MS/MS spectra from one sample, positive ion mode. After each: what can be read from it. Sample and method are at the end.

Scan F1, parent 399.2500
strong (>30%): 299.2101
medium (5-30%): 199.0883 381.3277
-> The ion is C18H40O7P+. A better scan would help confirm this. Some main peaks are unassigned, so the spectrum may be mixed. It comes off at 1967 s.

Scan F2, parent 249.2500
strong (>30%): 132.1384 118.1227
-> No formula scored well. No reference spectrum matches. It comes off at 1964 s.

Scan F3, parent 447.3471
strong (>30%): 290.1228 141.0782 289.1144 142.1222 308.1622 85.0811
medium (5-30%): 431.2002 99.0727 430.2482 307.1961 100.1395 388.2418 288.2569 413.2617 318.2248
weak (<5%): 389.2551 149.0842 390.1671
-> Ion formula probably C28H47O4+. Some main peaks are unassigned, so the spectrum may be mixed. It comes off at 1968 s.

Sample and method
MS platform: LTQ Velos ETD
Sample: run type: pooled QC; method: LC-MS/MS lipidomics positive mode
Dataset: Undiagnosed Disease Network Study Results, Plasma lipidomics and metabolomics
